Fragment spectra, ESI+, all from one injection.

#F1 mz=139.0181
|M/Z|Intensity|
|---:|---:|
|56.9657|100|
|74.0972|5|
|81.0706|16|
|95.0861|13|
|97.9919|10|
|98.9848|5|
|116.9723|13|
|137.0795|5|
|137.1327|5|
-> No formula scored well. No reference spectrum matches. tR 9.6 min.

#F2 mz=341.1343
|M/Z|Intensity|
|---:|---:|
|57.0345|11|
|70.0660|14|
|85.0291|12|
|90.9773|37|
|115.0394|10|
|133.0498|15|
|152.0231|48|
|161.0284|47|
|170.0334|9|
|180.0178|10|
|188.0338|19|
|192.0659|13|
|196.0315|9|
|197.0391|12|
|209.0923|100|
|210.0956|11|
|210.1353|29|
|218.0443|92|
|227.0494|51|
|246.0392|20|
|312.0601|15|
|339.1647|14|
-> Neutral losses: C5H8O4 to 209.0923. Small ions: 133.0498 C5H9O4+, 115.0394 C5H7O3+, 85.0291 C4H5O2+. No formula scored well. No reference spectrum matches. tR 9.2 min.

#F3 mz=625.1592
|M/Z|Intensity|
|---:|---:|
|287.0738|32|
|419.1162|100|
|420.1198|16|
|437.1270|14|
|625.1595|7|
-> C22H34NaO19+; most likely C22H34O19 as [M+Na]+. No structure assigned. Likely class: Organooxygen compounds. tR 9.3 min.
Peaks:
287.0738 C10H16NaO8+
419.1162 C15H24NaO12+
437.1270 C15H26NaO13+
625.1595 C22H34NaO19+ (precursor)
Possible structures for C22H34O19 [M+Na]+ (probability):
46% Ribocitrin, O=C(O)CCC(CC(=O)O)(OC1OC(CO)C(OC2OC(CO)C(O)C2OC2OC(CO)C(O)C2O)C1O)C(=O)O
18% O=C(O)CCC(CC(=O)O)(OC1OC(CO)C(OC2OC(CO)C(O)C2O)C1OC1OC(CO)C(O)C1O)C(=O)O
36% none of these

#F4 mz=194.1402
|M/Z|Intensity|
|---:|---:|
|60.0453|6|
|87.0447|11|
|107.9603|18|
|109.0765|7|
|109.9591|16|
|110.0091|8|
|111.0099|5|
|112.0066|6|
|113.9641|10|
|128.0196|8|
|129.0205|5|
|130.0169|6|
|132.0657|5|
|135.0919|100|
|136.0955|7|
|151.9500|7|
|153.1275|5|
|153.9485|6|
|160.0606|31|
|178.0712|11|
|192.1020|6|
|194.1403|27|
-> Small ions: 153.1275 C10H17O+, 135.0919 C8H11N2+, 109.0765 C6H9N2+. No formula scored well. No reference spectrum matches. tR 9.4 min.

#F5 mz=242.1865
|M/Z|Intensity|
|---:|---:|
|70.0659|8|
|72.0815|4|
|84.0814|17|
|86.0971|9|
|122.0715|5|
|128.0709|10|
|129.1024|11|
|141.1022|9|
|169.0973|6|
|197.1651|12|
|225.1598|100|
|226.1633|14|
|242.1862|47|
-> C12H24N3O2+; most likely C12H23N3O2 as [M+H]+. No structure assigned. tR 9.2 min.
Peaks:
70.0659 C4H8N+
72.0815 C4H10N+
84.0814 C5H10N+
86.0971 C5H12N+
122.0715 C6H8N3+
128.0709 C6H10NO2+
129.1024 C6H13N2O+
141.1022 C7H13N2O+
169.0973 C8H13N2O2+ loss of C4H11N
197.1651 C11H21N2O+ loss of CH3NO
225.1598 C12H21N2O2+ loss of NH3
242.1862 C12H24N3O2+ (precursor)
Possible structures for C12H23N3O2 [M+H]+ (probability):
40% 3-(4-aminobutyl)-6-(2-methylpropyl)piperazine-2,5-dione, CC(C)CC1NC(=O)C(CCCCN)NC1=O
10% 3-(4-aminobutyl)-6-[(2S)-butan-2-yl]piperazine-2,5-dione, CCC(C)C1NC(=O)C(CCCCN)NC1=O (in silico)
50% none of these

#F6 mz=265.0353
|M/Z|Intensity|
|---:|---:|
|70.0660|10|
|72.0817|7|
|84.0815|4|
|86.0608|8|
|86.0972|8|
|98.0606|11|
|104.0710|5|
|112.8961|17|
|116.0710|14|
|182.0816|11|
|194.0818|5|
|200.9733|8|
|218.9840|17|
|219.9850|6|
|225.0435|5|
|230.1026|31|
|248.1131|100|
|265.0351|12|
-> Small ions: 116.0710 C5H10NO2+, 104.0710 C4H10NO2+, 86.0608 C4H8NO+. No formula scored well. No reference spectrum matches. tR 9.5 min.

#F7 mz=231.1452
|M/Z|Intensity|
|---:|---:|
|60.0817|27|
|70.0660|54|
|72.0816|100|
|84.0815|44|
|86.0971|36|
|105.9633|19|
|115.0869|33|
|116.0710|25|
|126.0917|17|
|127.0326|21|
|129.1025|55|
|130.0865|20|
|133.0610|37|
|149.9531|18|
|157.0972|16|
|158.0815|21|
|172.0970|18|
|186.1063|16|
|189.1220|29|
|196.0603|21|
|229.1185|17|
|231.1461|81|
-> Tentative composition C9H19N4O3+. The call may need more than this one scan. tR 9.5 min.
Peaks:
60.0817 C3H10N+
70.0660 C4H8N+
72.0816 C4H10N+
84.0815 C5H10N+
86.0971 C5H12N+
115.0869 C5H11N2O+
116.0710 C5H10NO2+
126.0917 C7H12NO+
129.1025 C6H13N2O+
130.0865 C6H12NO2+
133.0610 C4H9N2O3+ loss of C5H10N2
157.0972 C7H13N2O2+ loss of C2H6N2O
158.0815 C7H12NO3+ loss of C2H7N3
172.0970 C8H14NO3+ loss of CH5N3
231.1461 C9H19N4O3+ (precursor)

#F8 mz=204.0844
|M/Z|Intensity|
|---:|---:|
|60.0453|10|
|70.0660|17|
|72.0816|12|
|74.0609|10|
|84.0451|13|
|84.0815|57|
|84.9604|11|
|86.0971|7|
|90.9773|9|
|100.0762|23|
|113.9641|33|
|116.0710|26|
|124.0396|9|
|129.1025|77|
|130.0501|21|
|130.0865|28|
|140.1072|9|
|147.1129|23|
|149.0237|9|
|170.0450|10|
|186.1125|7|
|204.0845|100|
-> Small ions: 130.0501 C5H8NO3+. No formula scored well. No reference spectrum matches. tR 9.3 min.

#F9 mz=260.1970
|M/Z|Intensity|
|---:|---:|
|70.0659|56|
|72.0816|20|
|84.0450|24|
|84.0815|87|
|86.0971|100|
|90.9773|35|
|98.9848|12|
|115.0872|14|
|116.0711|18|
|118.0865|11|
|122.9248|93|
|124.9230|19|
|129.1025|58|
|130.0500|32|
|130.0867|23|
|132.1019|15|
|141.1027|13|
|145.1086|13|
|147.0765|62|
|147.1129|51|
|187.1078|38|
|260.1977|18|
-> Tentatively Lysyl-Isoleucine, CCC(C)C(NC(=O)C(N)CCCCN)C(=O)O or a related isomer (C12H25N3O3, [M+H]+). Likely class: Carboxylic acids and derivatives. tR 9.4 min.
Peaks:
70.0659 C4H8N+
72.0816 C4H10N+
84.0450 C4H6NO+
84.0815 C5H10N+
86.0971 C5H12N+
115.0872 C5H11N2O+
116.0711 C5H10NO2+
118.0865 C5H12NO2+
129.1025 C6H13N2O+
130.0500 C5H8NO3+
130.0867 C6H12NO2+
132.1019 C6H14NO2+
141.1027 C7H13N2O+
147.0765 C5H11N2O3+
147.1129 C6H15N2O2+
187.1078 C8H15N2O3+ loss of C4H11N
260.1977 C12H26N3O3+ (precursor)

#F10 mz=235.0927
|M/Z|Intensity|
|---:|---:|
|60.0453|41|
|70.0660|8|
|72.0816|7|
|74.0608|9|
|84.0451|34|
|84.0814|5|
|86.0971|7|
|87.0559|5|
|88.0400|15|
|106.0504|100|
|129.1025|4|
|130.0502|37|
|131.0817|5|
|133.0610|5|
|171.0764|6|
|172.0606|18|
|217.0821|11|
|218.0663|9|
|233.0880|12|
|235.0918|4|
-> Tentatively NC(CCC(=O)NC(CO)C(=O)O)C(=O)O or a related isomer (C8H14N2O6, [M+H]+). Likely class: Carboxylic acids and derivatives. tR 9.4 min.
Peaks:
60.0453 C2H6NO+
70.0660 C4H8N+
72.0816 C4H10N+
74.0608 C3H8NO+
84.0451 C4H6NO+
84.0814 C5H10N+
86.0971 C5H12N+
87.0559 C3H7N2O+
88.0400 C3H6NO2+
106.0504 C3H8NO3+
129.1025 C6H13N2O+
130.0502 C5H8NO3+
131.0817 C5H11N2O2+
133.0610 C4H9N2O3+
171.0764 C7H11N2O3+ loss of CH2O2 + H2O
172.0606 C7H10NO4+ loss of CH5NO2
217.0821 C8H13N2O5+ loss of H2O
218.0663 C8H12NO6+ loss of NH3
235.0918 C8H15N2O6+ (precursor)
Possible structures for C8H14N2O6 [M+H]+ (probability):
43% NC(CCC(=O)NC(CO)C(=O)O)C(=O)O
57% none of these

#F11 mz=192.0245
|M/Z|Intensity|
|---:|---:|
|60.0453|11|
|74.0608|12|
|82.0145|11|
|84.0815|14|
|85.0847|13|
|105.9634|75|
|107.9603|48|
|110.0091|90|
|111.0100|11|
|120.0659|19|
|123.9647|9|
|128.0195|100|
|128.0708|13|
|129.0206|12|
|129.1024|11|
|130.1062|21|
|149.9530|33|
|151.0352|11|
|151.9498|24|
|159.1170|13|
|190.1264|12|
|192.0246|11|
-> No formula scored well. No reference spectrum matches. tR 9.2 min.

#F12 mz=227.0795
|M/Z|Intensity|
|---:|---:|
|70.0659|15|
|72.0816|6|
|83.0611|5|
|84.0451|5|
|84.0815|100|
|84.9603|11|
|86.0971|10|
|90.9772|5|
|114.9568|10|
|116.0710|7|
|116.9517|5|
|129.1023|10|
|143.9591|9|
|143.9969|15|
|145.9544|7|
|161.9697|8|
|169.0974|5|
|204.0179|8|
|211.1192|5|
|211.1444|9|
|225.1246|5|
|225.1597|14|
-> Small ions: 129.1023 C6H13N2O+, 116.0710 C5H10NO2+, 86.0971 C5H12N+, 84.0815 C5H10N+, 84.0451 C4H6NO+. Possible markers: 84.0815 (lysine or pipecolate immonium). No formula scored well. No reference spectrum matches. tR 9.6 min.

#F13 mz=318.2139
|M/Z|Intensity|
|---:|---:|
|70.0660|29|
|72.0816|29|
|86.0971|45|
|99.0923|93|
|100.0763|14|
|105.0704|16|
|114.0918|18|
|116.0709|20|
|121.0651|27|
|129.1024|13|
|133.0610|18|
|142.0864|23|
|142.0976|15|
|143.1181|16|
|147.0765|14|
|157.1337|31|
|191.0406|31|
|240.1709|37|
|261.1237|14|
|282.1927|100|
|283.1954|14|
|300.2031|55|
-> Tentative composition C13H28N5O4+. Another ion of the same compound would help confirm this. tR 9.2 min.
Peaks:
70.0660 C4H8N+
72.0816 C4H10N+
86.0971 C5H12N+
99.0923 C5H11N2+
100.0763 C5H10NO+
105.0704 C8H9+
114.0918 C6H12NO+
116.0709 C5H10NO2+
121.0651 C8H9O+
129.1024 C6H13N2O+
133.0610 C4H9N2O3+
142.0864 C7H12NO2+
142.0976 C6H12N3O+
143.1181 C7H15N2O+
147.0765 C5H11N2O3+
157.1337 C8H17N2O+
240.1709 C12H22N3O2+ loss of CH6N2O2
282.1927 C13H24N5O2+ loss of 2 H2O
300.2031 C13H26N5O3+ loss of H2O

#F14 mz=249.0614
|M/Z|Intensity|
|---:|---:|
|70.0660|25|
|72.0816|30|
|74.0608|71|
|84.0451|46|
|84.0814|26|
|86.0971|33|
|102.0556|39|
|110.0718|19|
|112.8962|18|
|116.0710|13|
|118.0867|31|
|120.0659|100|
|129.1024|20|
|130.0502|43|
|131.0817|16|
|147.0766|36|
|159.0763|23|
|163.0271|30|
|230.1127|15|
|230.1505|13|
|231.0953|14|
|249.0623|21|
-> Small ions: 130.0502 C5H8NO3+, 110.0718 C5H8N3+, 102.0556 C4H8NO2+, 84.0451 C4H6NO+. Possible markers: 110.0718 (histidine immonium), 84.0451 (glutamate or glutamine fragment). No formula scored well. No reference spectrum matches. tR 9.4 min.

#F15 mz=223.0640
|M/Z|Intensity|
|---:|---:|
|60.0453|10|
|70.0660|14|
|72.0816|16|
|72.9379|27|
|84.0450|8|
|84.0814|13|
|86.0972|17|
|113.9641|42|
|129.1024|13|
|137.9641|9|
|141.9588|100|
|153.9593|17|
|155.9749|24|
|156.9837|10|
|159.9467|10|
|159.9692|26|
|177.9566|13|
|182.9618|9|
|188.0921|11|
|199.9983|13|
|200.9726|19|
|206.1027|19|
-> Small ions: 84.0814 C5H10N+, 84.0450 C4H6NO+. No formula scored well. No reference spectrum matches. tR 9.6 min.

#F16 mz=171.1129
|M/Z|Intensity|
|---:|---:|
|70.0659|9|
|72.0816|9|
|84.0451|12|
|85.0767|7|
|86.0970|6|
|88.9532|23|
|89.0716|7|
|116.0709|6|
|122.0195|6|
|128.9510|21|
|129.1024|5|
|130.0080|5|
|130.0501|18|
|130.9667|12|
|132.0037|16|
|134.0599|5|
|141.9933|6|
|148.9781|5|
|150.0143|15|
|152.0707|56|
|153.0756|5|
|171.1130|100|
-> Tentative composition C8H15N2O2+. The call may need more than this one scan. tR 9.1 min.

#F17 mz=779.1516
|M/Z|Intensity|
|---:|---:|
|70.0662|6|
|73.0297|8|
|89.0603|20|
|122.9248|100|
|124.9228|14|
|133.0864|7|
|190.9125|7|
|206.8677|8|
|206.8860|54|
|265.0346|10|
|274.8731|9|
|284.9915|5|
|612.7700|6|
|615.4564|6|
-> Small ions: 133.0864 C6H13O3+, 89.0603 C4H9O2+. Possible markers: 89.0603 (polyethylene glycol unit). No formula scored well. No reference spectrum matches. tR 9.7 min.

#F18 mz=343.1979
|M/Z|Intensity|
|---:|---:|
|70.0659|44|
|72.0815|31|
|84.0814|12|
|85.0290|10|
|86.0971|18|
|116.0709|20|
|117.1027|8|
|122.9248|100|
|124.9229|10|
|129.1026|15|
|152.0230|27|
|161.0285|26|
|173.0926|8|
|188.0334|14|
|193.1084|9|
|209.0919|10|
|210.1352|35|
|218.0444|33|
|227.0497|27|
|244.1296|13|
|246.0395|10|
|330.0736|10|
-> Small ions: 173.0926 C7H13N2O3+, 129.1026 C6H13N2O+, 117.1027 C5H13N2O+, 116.0709 C5H10NO2+, 86.0971 C5H12N+, 85.0290 C4H5O2+, 84.0814 C5H10N+. Possible markers: 86.0971 (leucine or isoleucine immonium). No formula scored well. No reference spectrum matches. tR 9.6 min.

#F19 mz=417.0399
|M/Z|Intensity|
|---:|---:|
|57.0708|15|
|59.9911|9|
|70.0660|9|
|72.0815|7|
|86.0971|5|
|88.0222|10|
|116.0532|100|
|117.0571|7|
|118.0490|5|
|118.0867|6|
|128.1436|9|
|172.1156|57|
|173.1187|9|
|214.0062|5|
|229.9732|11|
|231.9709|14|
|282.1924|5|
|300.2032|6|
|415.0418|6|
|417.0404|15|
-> Small ions: 128.1436 C8H18N+, 118.0867 C5H12NO2+, 86.0971 C5H12N+. Ranked ion formulas (unconfirmed): C13H18N2NaO8S2+ 0.35. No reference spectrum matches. tR 9.3 min.

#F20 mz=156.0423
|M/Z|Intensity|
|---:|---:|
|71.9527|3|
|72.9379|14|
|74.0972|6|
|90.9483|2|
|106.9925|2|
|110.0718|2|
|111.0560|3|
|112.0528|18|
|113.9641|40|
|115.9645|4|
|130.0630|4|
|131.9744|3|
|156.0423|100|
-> Tentative composition C3H11NO4P+. The call may need more than this one scan. tR 9.3 min.

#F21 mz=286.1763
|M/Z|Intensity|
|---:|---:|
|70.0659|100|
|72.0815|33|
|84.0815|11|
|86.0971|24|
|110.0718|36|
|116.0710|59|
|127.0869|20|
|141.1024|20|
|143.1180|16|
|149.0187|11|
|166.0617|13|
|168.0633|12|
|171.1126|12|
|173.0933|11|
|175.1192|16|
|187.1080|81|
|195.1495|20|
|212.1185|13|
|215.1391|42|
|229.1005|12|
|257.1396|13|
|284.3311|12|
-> C13H24N3O4+; most likely C13H23N3O4 as [M+H]+. No structure assigned. Likely class: Carboxylic acids and derivatives. tR 9.3 min.
Peaks:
70.0659 C4H8N+
72.0815 C4H10N+
84.0815 C5H10N+
86.0971 C5H12N+
110.0718 C5H8N3+
116.0710 C5H10NO2+
127.0869 C6H11N2O+
141.1024 C7H13N2O+
143.1180 C7H15N2O+
171.1126 C8H15N2O2+
173.0933 C7H13N2O3+
187.1080 C8H15N2O3+ loss of C5H9NO
195.1495 C11H19N2O+ loss of C2H5NO3
215.1391 C10H19N2O3+ loss of C3H5NO
Possible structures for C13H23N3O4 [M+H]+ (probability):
21% CC(C)CC(N)C(=O)NCC(=O)N1CCCC1C(=O)O
8% Val-Ala-Pro, CC(NC(=O)C(N)C(C)C)C(=O)N1CCCC1C(=O)O
5% Ala-Val-Pro, CC(N)C(=O)NC(C(=O)N1CCCC1C(=O)O)C(C)C
66% none of these

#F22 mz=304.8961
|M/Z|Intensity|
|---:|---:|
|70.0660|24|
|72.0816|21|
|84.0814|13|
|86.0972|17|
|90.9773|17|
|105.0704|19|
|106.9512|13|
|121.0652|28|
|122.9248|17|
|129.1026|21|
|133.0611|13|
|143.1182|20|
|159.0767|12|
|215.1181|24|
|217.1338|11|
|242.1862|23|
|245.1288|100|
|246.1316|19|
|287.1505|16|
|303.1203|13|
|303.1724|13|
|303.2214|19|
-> Small ions: 86.0972 C5H12N+, 84.0814 C5H10N+. Possible markers: 86.0972 (leucine or isoleucine immonium). No formula scored well. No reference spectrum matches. tR 9.4 min.

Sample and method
Sample origin: Streptomyces nojiriensis
Mass spectrometer: Q Exactive HF
Study design: Culture extracts of Streptomyces nojiriensis JCM 3382 were profiled by LC-MS/MS and GNPS molecular networking to detect secondary metabolites such as nojirimycin, tambromycins, setomimycin and linearmycins. The three runs are replicate extracts of one strain with no comparison groups.
Run details: genotype: wild type; strain: JCM 3382; genome: CP071139; material: culture extract
Title: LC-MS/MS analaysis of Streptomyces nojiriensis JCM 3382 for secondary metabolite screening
